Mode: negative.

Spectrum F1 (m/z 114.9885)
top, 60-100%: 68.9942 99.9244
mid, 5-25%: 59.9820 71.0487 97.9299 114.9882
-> Reads as inorganic or metal-containing ion. A better scan would help confirm this. Confidence 0.78. The spectrum may be mixed. Retention time: 1559 s. CE 21.5.

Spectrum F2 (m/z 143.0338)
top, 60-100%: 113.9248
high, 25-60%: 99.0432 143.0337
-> Reads as inorganic or metal-containing ion. A better scan would help confirm this. Confidence 0.78. The spectrum may be mixed. Retention time: 1558 s. CE 21.5.

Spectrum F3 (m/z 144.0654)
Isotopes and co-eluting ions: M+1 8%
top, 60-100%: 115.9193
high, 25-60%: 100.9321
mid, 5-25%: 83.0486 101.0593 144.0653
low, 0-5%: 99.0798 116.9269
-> Reads as inorganic or metal-containing ion. Confidence 0.80. Retention time: 1555 s. CE 21.5.

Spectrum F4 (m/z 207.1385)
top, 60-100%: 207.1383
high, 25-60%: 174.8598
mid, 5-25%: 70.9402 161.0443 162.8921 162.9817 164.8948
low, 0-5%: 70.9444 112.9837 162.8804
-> Reads as inorganic or metal-containing ion. Confidence 0.80. The spectrum may be mixed. Retention time: 1555 s. CE 21.5.

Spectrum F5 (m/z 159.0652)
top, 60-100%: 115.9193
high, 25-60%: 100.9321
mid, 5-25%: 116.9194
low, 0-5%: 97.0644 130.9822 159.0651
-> Reads as inorganic or metal-containing ion. Confidence 0.80. The spectrum may be mixed. Retention time: 1555 s. CE 21.5.

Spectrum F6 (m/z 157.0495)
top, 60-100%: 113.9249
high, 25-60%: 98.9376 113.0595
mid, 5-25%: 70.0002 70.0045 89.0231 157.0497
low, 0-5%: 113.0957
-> Reads as inorganic or metal-containing ion. Confidence 0.80. The spectrum may be mixed. Retention time: 1557 s. CE 21.5.

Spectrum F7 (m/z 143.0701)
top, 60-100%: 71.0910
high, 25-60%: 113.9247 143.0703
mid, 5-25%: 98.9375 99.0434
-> Reads as inorganic or metal-containing ion. A better scan would help confirm this. Confidence 0.78. The spectrum may be mixed. Retention time: 1556 s. CE 21.5.

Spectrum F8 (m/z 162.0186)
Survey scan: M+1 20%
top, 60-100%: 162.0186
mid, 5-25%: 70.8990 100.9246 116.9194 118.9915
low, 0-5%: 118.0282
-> Reads as inorganic or metal-containing ion. Confidence 0.80. Retention time: 1559 s. CE 21.5.

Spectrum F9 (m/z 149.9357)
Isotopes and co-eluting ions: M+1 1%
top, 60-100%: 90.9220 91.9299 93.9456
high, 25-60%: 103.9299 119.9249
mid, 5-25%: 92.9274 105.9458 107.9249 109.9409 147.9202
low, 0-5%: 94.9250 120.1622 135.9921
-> Reads as inorganic or metal-containing ion. Confidence 0.80. Retention time: 1556 s. CE 21.5.

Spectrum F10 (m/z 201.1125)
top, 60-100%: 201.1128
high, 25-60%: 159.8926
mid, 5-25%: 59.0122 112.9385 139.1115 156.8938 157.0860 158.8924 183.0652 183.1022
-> Composition C10H17O4-; not identified further. The spectrum may be mixed. Retention time: 1557 s. CE 21.5.

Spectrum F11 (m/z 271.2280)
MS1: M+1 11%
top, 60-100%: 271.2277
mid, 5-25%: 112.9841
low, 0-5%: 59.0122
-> Best ion formula, uncertain: C16H31O3-. A better scan would help confirm this. Retention time: 1558 s. CE 21.5.

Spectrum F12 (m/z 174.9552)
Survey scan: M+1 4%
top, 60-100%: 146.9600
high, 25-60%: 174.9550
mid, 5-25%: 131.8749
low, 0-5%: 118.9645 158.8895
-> Reads as inorganic or metal-containing ion. Confidence 0.80. Retention time: 1558 s. CE 21.5.

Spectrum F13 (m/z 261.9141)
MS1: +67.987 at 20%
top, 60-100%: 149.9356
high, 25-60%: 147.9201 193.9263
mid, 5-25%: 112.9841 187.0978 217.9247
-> Reads as inorganic or metal-containing ion. Confidence 0.80. Retention time: 1556 s. CE 21.5.

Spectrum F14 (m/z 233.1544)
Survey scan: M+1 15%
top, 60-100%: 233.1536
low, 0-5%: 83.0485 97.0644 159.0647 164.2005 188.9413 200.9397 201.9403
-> Reads as inorganic or metal-containing ion. A better scan would help confirm this. Confidence 0.78. Retention time: 1558 s. CE 21.5.

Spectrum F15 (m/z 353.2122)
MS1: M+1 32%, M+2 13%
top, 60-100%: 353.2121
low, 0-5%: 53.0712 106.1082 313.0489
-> Best ion formula, uncertain: C23H29O3-. Retention time: 1557 s. CE 21.5.

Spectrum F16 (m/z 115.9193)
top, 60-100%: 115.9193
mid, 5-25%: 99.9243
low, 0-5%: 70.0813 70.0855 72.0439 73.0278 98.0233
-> Reads as inorganic or metal-containing ion. A better scan would help confirm this. Confidence 0.78. Retention time: 1558 s. CE 21.5.

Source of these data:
Sample origin: Solanum lycopersicum
Instrument: Thermo Q Exactive Plus Orbitrap
Material: roots
Treatment: hypoxia (48 h waterlogging)
Strain: Moneymaker
Extract: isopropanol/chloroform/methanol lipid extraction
Method: C30 reversed phase, negative mode
This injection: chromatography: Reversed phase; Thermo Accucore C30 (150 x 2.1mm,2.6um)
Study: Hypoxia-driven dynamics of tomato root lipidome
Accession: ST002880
